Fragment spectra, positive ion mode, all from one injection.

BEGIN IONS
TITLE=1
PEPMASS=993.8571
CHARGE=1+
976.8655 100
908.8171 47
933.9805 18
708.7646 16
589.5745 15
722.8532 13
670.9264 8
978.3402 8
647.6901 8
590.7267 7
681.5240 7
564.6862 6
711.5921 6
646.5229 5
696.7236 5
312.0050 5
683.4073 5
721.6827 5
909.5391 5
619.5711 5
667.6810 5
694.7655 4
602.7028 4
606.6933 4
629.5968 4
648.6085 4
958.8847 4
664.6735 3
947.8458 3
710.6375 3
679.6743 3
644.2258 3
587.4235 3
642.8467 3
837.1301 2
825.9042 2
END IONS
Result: Ion formula C63H113N2O6+; adduct and structure open. This ion alone may not settle the call. Retention time: 27.9 min.

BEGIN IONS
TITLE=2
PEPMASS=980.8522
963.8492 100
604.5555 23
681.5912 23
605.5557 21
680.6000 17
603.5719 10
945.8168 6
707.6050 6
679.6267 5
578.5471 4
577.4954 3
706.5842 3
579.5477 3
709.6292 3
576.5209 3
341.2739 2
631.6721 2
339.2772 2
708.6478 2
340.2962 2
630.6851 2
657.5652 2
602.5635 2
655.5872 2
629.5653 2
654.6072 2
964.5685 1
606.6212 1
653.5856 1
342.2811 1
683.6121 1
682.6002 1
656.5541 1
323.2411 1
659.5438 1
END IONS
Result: Tentative composition C63H112NO6+. The selected precursor is its M+2 isotope peak. Retention time: 27.9 min.

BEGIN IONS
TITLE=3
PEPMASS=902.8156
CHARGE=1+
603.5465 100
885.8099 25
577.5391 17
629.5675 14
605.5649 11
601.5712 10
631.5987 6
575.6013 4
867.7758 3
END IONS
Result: Tentative composition C57H108NO6+. A better scan would help confirm this. Retention time: 28.0 min.

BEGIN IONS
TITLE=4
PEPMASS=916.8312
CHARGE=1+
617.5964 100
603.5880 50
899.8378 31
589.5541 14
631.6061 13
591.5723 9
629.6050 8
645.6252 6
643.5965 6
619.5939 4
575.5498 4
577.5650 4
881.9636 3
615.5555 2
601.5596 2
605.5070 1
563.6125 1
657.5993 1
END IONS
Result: Tentative composition C58H110NO6+. Retention time: 28.2 min.

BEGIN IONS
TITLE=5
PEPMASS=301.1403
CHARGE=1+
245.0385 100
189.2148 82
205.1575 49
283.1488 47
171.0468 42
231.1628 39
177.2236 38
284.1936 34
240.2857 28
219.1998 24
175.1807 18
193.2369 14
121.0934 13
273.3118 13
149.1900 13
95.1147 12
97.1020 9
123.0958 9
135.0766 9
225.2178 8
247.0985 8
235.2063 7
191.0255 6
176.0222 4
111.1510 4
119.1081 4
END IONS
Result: Tentative composition C16H22NaO4+. Retention time: 28.2 min.

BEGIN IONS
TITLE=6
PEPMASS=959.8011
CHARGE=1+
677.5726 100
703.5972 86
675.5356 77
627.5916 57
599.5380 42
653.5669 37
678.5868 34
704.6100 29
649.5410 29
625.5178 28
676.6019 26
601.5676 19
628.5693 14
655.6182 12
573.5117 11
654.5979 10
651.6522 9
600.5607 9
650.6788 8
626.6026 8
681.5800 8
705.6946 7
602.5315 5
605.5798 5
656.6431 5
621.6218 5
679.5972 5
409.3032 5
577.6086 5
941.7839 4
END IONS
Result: Tentative composition C61H108NaO6+. Retention time: 28.2 min.
Peaks:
  m/z 703.5972 C46H80NaO3+
  m/z 679.5972 C44H80NaO3+
  m/z 677.5726 C42H77O6+
  m/z 676.6019 C43H80O5+•
  m/z 675.5356 C43H72NaO4+
  m/z 653.5669 C38H78NaO6+
  m/z 649.5410 C40H73O6+
  m/z 627.5916 C39H79O5+
  m/z 573.5117 C34H69O6+

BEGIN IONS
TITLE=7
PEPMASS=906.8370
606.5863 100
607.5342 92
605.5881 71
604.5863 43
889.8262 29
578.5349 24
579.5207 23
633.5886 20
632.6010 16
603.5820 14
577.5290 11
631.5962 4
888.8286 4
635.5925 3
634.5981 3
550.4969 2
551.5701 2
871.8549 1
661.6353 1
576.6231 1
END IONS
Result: Tentative composition C57H110NO6+. The selected precursor is its M+2 isotope peak. Retention time: 28.4 min.

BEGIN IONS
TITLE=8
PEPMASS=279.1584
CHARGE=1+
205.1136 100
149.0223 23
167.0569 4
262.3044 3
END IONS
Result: Tentative composition C16H23O4+. This ion alone may not settle the call. Much of the strong signal is not assigned to this ion. Retention time: 28.6 min.

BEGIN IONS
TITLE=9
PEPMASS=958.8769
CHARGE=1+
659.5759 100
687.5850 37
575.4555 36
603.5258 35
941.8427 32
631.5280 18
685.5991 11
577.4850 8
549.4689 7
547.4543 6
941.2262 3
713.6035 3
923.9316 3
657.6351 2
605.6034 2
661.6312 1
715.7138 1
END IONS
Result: Ion formula C61H116NO6+; adduct and structure open. Retention time: 28.7 min.

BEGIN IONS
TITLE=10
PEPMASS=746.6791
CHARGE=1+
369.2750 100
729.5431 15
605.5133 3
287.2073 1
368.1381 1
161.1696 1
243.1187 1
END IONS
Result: Tentative composition C51H88NO2+. A better scan would help confirm this. Much of the strong signal is not assigned to this ion. Retention time: 28.9 min.

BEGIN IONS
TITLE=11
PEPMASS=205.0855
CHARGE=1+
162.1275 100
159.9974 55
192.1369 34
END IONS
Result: Tentative composition C12H13O3+. Retention time: 29.1 min.

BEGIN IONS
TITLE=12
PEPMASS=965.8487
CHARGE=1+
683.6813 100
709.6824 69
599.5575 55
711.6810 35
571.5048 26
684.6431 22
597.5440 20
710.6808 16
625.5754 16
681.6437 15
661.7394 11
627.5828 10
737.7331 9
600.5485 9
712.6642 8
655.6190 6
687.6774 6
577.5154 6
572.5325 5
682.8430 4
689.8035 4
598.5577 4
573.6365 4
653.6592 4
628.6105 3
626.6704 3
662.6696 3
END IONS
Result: Tentative composition C63H113O6+. This ion alone may not settle the call. Retention time: 29.2 min.

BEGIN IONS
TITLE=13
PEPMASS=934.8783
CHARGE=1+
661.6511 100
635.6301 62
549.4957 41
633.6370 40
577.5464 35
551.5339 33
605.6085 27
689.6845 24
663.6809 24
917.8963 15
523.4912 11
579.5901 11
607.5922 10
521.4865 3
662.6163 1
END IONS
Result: Ion formula C59H116NO6+; adduct and structure open. Retention time: 29.3 min.

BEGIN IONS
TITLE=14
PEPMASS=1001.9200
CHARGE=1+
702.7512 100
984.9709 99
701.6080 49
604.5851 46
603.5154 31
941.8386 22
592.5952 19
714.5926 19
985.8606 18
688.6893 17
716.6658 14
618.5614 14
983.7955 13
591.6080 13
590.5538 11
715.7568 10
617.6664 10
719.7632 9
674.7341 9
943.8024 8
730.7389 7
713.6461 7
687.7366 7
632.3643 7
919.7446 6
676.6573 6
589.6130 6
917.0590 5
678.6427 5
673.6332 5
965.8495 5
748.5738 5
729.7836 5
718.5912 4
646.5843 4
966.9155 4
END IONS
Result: Ion formula C63H121N2O6+; adduct and structure open. This ion alone may not settle the call. Retention time: 29.3 min.

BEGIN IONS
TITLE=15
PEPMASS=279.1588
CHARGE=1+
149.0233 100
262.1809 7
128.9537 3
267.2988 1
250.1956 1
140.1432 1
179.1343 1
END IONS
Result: Ion C16H23O4+, likely [M+H]+ of C16H22O4; structure open. Retention time: 30.1 min.
Peaks:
  m/z 149.0233 C8H5O3+
Possible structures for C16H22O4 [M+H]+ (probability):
  Dibutyl phthalate, CCCCOC(=O)c1ccccc1C(=O)OCCCC: 0.30
  Diisobutyl phthalate, CC(C)COC(=O)c1ccccc1C(=O)OCC(C)C: 0.11
  MEHP, CCCCC(CC)COC(=O)c1ccccc1C(=O)O: 0.07
  Octyl hydrogen phthalate, CCCCCCCCOC(=O)c1ccccc1C(=O)O: 0.05
  something else: 0.47

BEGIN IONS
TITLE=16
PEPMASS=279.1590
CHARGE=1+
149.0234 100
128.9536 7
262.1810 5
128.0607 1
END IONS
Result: Ion C16H23O4+, likely [M+H]+ of C16H22O4; structure open. Class: Benzene and substituted derivatives. Retention time: 33.9 min.
Peaks:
  m/z 149.0234 C8H5O3+
Possible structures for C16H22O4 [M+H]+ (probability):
  Dibutyl phthalate, CCCCOC(=O)c1ccccc1C(=O)OCCCC: 0.30
  Diisobutyl phthalate, CC(C)COC(=O)c1ccccc1C(=O)OCC(C)C: 0.11
  MEHP, CCCCC(CC)COC(=O)c1ccccc1C(=O)O: 0.07
  Octyl hydrogen phthalate, CCCCCCCCOC(=O)c1ccccc1C(=O)O: 0.05
  something else: 0.47

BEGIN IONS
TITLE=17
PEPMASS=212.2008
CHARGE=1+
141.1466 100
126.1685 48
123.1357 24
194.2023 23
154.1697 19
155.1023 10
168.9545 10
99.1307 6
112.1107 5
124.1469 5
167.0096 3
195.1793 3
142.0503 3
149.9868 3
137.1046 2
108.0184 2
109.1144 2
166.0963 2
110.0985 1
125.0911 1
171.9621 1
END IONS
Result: Tentative composition C13H26NO+. Much of the strong signal is not assigned to this ion. Retention time: 34.0 min.

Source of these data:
Sample origin: Homo sapiens
Acquired on: LTQ Orbitrap Velos
Study design: Lipidomics of human cell lines to see how Zika virus infection changes host lipids, especially sphingolipids. Huh7 cells were mock or Zika infected for 24 and 48 h, HEK293T cells expressed ZIKV NS4B versus empty vector, and Huh7 cells were treated with sphingolipid synthesis inhibitors versus vehicle.
Sample metadata: material: cultured cells (lipid extract); method: positive ion mode lipidomics, LC-MS/MS; time: 24 h post infection; treatment: Zika virus infection; strain: Huh7 cell line
Study: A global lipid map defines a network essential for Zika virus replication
